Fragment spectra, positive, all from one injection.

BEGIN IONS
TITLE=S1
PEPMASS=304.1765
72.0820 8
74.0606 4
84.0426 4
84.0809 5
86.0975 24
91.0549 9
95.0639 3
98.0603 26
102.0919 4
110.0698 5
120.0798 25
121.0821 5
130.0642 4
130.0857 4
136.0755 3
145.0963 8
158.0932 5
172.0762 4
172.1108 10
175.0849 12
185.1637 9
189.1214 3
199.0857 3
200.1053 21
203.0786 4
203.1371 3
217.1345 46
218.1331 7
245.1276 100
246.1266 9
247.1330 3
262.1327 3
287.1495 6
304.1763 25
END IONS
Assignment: Tentatively N=C(N)NCCCC1NC(=O)C(Cc2ccccc2)NC1=O or a related isomer (C15H21N5O2, [M+H]+). Likely class: Carboxylic acids and derivatives. Estimated probability 0.52. RT = 3.2 min.
Peak formulas, by exact mass: 74.0606 C3H8NO+ | 84.0809 C5H10N+ | 91.0549 C7H7+ | 98.0603 C5H8NO+ | 110.0698 C5H8N3+ (loss of C10H14N2O2) | 120.0798 C8H10N+ (loss of C7H12N4O2) | 130.0642 C9H8N+ (loss of C6H14N4O2) | 145.0963 C6H13N2O2+ (loss of C9H9N3) | 172.1108 C12H14N+ (loss of C3H8N4O2) | 175.0849 C10H11N2O+ (loss of C5H11N3O) | 200.1053 C13H14NO+ (loss of C2H8N4O) | 245.1276 C14H17N2O2+ (loss of CH5N3) | 287.1495 C15H19N4O2+ (loss of NH3) | 304.1763 precursor
Candidates for C15H21N5O2 [M+H]+, with the chance of each: N=C(N)NCCCC1NC(=O)C(Cc2ccccc2)NC1=O, p=0.45 | something else, p=0.55

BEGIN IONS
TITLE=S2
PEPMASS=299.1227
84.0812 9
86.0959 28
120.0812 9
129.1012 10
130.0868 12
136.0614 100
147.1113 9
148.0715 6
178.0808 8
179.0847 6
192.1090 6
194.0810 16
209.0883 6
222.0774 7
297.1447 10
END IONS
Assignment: Ranked ion formulas (unconfirmed): C13H19N2O6+ (score 0.60, explains 79%). If right, neutral C13H18N2O6, [M+H]+. Under C13H19N2O6+: assigned ions: 194.0810 C10H12NO3+, 147.1113 C6H15N2O2+, 130.0868 C6H12NO2+, 129.1012 C6H13N2O+, 120.0812 C8H10N+, 86.0959 C5H12N+, 84.0812 C5H10N+. RT = 3.2 min

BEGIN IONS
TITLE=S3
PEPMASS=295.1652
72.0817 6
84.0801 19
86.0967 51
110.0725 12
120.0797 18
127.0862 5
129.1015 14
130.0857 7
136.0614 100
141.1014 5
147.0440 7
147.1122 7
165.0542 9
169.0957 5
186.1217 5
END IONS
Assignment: Tentatively H-Leu-Tyr-OH, CC(C)CC(N)C(=O)NC(Cc1ccc(O)cc1)C(=O)O or a related isomer (C15H22N2O4, [M+H]+). Likely class: Carboxylic acids and derivatives. This scan alone may not settle the call. Estimated probability 0.65. RT = 3.3 min.
Peak formulas, by exact mass: 84.0801 C5H10N+ | 86.0967 C5H12N+ | 120.0797 C8H10N+ (loss of C7H13NO4) | 127.0862 C6H11N2O+ (loss of C9H12O3) | 129.1015 C6H13N2O+ (loss of C9H10O3) | 130.0857 C6H12NO2+ (loss of C9H11NO2) | 136.0614 C7H8N2O+• | 141.1014 C7H13N2O+ (loss of C8H10O3) | 147.0440 C9H7O2+ (loss of C6H16N2O2) | 147.1122 C6H15N2O2+ (loss of C9H8O2) | 165.0542 C9H9O3+ (loss of C6H14N2O) | 169.0957 C8H13N2O2+ (loss of C7H10O2)

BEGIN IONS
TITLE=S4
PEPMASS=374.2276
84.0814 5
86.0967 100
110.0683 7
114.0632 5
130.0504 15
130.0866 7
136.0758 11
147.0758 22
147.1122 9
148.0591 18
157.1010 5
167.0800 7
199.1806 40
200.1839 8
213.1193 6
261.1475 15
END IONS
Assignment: Tentatively Leu-Ile-Glu, CCC(C)C(NC(=O)C(N)CC(C)C)C(=O)NC(CCC(=O)O)C(=O)O or a related isomer (C17H31N3O6, [M+H]+). Estimated probability 0.51. RT = 3.3 min.
Peak formulas, by exact mass: 84.0814 C5H10N+ | 86.0967 C5H12N+ | 130.0504 C5H8NO3+ | 130.0866 C6H12NO2+ | 136.0758 C8H10NO+ | 147.0758 C5H11N2O3+ | 147.1122 C6H15N2O2+ | 148.0591 C5H10NO4+ | 157.1010 C12H13+ | 167.0800 C8H11N2O2+ | 199.1806 C11H23N2O+ (loss of C6H9NO5) | 261.1475 C16H21O3+ (loss of CH11N3O3)

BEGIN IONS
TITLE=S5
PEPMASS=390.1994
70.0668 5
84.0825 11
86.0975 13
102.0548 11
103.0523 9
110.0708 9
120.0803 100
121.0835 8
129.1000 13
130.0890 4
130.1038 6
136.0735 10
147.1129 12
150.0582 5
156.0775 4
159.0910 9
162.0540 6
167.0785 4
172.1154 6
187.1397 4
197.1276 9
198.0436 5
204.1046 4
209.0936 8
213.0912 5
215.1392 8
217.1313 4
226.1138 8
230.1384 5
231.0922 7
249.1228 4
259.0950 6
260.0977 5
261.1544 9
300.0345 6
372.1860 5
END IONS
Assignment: Best ion formula, uncertain: C18H29N3NaO5+. Another ion of the same compound would help confirm this. Estimated probability 0.69. RT = 3.4 min.
Peak formulas, by exact mass: 102.0548 C4H8NO2+ | 110.0708 C5H8N3+ | 120.0803 C8H10N+ | 136.0735 C6H11NNaO+ | 156.0775 C9H11NNa+ | 159.0910 C10H11N2+ | 162.0540 C9H8NO2+ | 167.0785 C6H12N2NaO2+ | 213.0912 C14H13O2+ (loss of C4H16N3NaO3) | 226.1138 C8H17N3NaO3+ (loss of C10H12O2) | 230.1384 C11H20NO4+ (loss of C7H9N2NaO) | 231.0922 C7H16N2NaO5+ (loss of C11H13N) | 259.0950 C15H15O4+ (loss of C3H14N3NaO) | 260.0977 C11H15N3NaO3+ (loss of C7H14O2) | 261.1544 C13H22N2NaO2+ (loss of C5H7NO3) | 372.1860 C18H27N3NaO4+ (loss of H2O)

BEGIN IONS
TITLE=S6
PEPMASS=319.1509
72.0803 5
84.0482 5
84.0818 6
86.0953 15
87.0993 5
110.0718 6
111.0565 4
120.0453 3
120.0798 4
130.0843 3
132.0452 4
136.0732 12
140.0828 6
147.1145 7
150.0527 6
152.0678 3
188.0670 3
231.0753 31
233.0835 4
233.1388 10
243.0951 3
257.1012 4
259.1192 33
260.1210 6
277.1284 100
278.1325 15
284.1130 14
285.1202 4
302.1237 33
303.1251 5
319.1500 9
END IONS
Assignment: Best ion formula, uncertain: C14H19N6O3+. Estimated probability 0.77. RT = 3.5 min.
Peak formulas, by exact mass: 72.0803 C4H10N+ | 86.0953 C5H12N+ | 120.0798 C8H10N+ (loss of C6H9N5O3) | 136.0732 C6H8N4+• | 231.0753 C12H11N2O3+ (loss of C2H8N4) | 233.1388 C12H17N4O+ (loss of C2H2N2O2) | 259.1192 C13H15N4O2+ (loss of CH4N2O) | 277.1284 C13H17N4O3+ (loss of CH2N2) | 284.1130 C14H14N5O2+ (loss of H2O + NH3) | 302.1237 C14H16N5O3+ (loss of NH3) | 319.1500 precursor

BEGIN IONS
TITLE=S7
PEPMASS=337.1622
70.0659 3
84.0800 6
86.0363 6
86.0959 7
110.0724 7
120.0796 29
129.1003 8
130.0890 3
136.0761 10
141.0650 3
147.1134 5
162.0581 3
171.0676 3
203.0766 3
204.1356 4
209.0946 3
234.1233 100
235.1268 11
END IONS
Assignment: Best ion formula, uncertain: C14H21N6O4+. Another ion of the same compound would help confirm this. Estimated probability 0.57. RT = 3.5 min.
Peak formulas, by exact mass: 84.0800 C5H10N+ | 86.0959 C5H12N+ | 120.0796 C8H10N+ | 136.0761 C8H10NO+ | 234.1233 C12H16N3O2+ (loss of C2H5N3O2)

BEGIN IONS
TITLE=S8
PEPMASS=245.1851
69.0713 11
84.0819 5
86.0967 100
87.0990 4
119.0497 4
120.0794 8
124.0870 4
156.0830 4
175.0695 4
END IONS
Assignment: Tentatively Leucylleucine, CC(C)CC(N)C(=O)NC(CC(C)C)C(=O)O or a related isomer (C12H24N2O3, [M+H]+). Likely class: Carboxylic acids and derivatives. Estimated probability 0.65. RT = 3.5 min.
Peak formulas, by exact mass: 86.0967 C5H12N+ (loss of C7H13NO3) | 119.0497 C8H7O+ (loss of C4H18N2O2) | 120.0794 C8H10N+ (loss of C4H15NO3)
Candidates for C12H24N2O3 [M+H]+, with the chance of each: Leucylleucine, CC(C)CC(N)C(=O)NC(CC(C)C)C(=O)O, p=0.08 | Isoleucylisoleucine, CCC(C)C(N)C(=O)NC(C(=O)O)C(C)CC, p=0.06 | H-Leu-Ile-OH, CCC(C)C(NC(=O)C(N)CC(C)C)C(=O)O, p=0.06 | H-Ile-Leu-OH, CCC(C)C(N)C(=O)NC(CC(C)C)C(=O)O, p=0.03 | something else, p=0.77

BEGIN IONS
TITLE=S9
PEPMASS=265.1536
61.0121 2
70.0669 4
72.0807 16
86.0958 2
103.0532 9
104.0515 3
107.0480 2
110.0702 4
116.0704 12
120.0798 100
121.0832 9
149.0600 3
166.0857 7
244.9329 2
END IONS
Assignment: Likely formula C14H20N2O3 ([M+H]+, ion C14H21N2O3+). Likely class: Carboxylic acids and derivatives. Estimated probability 0.97. RT = 3.5 min.
Peak formulas, by exact mass: 72.0807 C4H10N+ (loss of C10H11NO3) | 103.0532 C8H7+ (loss of C6H14N2O3) | 116.0704 C5H10NO2+ (loss of C9H11NO) | 120.0798 C8H10N+ (loss of C6H11NO3) | 166.0857 C9H12NO2+ (loss of C5H9NO)
Candidates for C14H20N2O3 [M+H]+, with the chance of each: Valylphenylalanine, CC(C)C(N)C(=O)NC(Cc1ccccc1)C(=O)O, p=0.10 | something else, p=0.90

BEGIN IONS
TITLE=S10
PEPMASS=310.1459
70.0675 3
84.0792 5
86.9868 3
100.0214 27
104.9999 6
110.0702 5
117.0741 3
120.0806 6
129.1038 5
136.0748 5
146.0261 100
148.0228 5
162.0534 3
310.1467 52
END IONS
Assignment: Ranked ion formulas (unconfirmed): C16H24NO3S+ (score 0.68, explains 69%). If right, neutral C16H23NO3S, [M+H]+. Under C16H24NO3S+: fragment formulas: 146.0261 C5H8NO2S+, 136.0748 C8H10NO+, 120.0806 C8H10N+, 104.9999 C3H5O2S+, 100.0214 C4H6NS+, 84.0792 C5H10N+. RT = 3.5 min

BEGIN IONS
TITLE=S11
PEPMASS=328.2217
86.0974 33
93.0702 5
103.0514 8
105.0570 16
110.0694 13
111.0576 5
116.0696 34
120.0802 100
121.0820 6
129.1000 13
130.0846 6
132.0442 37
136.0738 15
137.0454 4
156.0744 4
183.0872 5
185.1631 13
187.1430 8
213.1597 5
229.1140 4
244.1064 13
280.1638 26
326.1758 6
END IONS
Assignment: Likely formula C16H29N3O4 ([M+H]+, ion C16H30N3O4+). Estimated probability 0.85. RT = 3.5 min.
Peak formulas, by exact mass: 93.0702 C7H9+ | 105.0570 C7H7N+• | 116.0696 C5H10NO2+ | 120.0802 C8H10N+ | 130.0846 C6H12NO2+ (loss of C10H18N2O2) | 132.0442 C8H6NO+ (loss of C8H24N2O3) | 136.0738 C8H10NO+ (loss of C8H20N2O3) | 185.1631 C10H21N2O+ (loss of C6H9NO3) | 187.1430 C9H19N2O2+ (loss of C7H11NO2) | 213.1597 C11H21N2O2+ (loss of C5H9NO2) | 280.1638 C14H22N3O3+ (loss of C2H8O)

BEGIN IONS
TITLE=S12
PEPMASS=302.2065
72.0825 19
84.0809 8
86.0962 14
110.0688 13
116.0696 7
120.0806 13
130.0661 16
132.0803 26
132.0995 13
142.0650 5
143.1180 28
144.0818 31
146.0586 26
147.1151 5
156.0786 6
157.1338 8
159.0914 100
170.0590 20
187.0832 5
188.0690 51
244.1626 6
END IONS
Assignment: Best ion formula, uncertain: C14H28N3O4+. Estimated probability 0.69. RT = 3.6 min.
Peak formulas, by exact mass: 84.0809 C5H10N+ | 86.0962 C5H12N+ | 116.0696 C5H10NO2+ (loss of C9H18N2O2) | 120.0806 C8H10N+ (loss of C6H18N2O4) | 132.0803 C9H10N+ (loss of C5H18N2O4) | 142.0650 C10H8N+ (loss of C4H20N2O4) | 143.1180 C7H15N2O+ (loss of C7H13NO3) | 146.0586 C9H8NO+ (loss of C5H20N2O3) | 147.1151 C11H15+ (loss of C3H13N3O4) | 157.1338 C8H17N2O+ (loss of C6H11NO3) | 159.0914 C10H11N2+ (loss of C4H17NO4) | 244.1626 C11H22N3O3+ (loss of C3H6O)

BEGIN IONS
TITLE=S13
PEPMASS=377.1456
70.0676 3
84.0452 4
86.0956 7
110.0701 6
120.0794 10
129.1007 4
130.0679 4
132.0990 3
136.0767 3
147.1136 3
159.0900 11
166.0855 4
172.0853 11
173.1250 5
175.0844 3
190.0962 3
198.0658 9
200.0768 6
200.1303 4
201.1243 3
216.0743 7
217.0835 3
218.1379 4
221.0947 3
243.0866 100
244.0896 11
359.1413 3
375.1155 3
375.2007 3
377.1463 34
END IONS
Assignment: Likely Riboflavin, Cc1cc2nc3c(=O)[nH]c(=O)nc-3n(CC(O)C(O)C(O)CO)c2cc1C (C17H20N4O6, [M+H]+). Likely class: Pteridines and derivatives. Estimated probability 0.90. RT = 3.7 min.
Peak formulas, by exact mass: 84.0452 C4H6NO+ | 86.0956 C5H12N+ | 110.0701 C5H8N3+ | 120.0794 C8H10N+ | 129.1007 C6H13N2O+ | 159.0900 C10H11N2+ | 172.0853 C10H10N3+ | 198.0658 C11H8N3O+ (loss of C6H13NO5) | 216.0743 C11H10N3O2+ (loss of C6H11NO4) | 377.1463 precursor
Candidates for C17H20N4O6 [M+H]+, with the chance of each: Riboflavin, Cc1cc2nc3c(=O)[nH]c(=O)nc-3n(CC(O)C(O)C(O)CO)c2cc1C, p=0.90 | something else, p=0.10

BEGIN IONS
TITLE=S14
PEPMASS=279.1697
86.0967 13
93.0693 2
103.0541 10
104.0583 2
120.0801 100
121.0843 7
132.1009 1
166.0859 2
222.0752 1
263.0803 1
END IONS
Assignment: Tentatively H-Phe-Leu-OH, CC(C)CC(NC(=O)C(N)Cc1ccccc1)C(=O)O or a related isomer (C15H22N2O3, [M+H]+). Likely class: Carboxylic acids and derivatives. Estimated probability 0.55. RT = 3.9 min.
Peak formulas, by exact mass: 86.0967 C5H12N+ (loss of C10H11NO3) | 103.0541 C8H7+ (loss of C7H16N2O3) | 120.0801 C8H10N+ (loss of C7H13NO3)

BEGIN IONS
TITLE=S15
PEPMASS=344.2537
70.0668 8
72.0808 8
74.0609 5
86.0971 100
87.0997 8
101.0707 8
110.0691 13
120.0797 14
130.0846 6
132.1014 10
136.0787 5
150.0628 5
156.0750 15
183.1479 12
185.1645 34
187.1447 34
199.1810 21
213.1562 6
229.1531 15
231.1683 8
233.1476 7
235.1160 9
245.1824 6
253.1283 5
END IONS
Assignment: Likely formula C17H33N3O4 ([M+H]+, ion C17H34N3O4+). This scan alone may not settle the call. Estimated probability 0.91. RT = 3.9 min.
Peak formulas, by exact mass: 72.0808 C4H10N+ | 74.0609 C3H8NO+ | 86.0971 C5H12N+ | 101.0707 C4H9N2O+ | 120.0797 C8H10N+ | 130.0846 C6H12NO2+ | 132.1014 C6H14NO2+ | 156.0750 C6H10N3O2+ (loss of C11H24O2) | 183.1479 C10H19N2O+ (loss of C7H15NO3) | 185.1645 C10H21N2O+ (loss of C7H13NO3) | 199.1810 C11H23N2O+ (loss of C6H11NO3) | 229.1531 C11H21N2O3+ (loss of C6H13NO) | 231.1683 C11H23N2O3+ (loss of C6H11NO) | 233.1476 C10H21N2O4+ (loss of C7H13N)

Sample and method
Sample origin: Mus musculus
Instrument: maXis
Study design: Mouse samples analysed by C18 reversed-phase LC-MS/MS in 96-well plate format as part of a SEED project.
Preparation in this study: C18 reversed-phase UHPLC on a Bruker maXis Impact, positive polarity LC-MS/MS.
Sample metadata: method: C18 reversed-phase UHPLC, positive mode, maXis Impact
Dataset: SEED - select analysis files
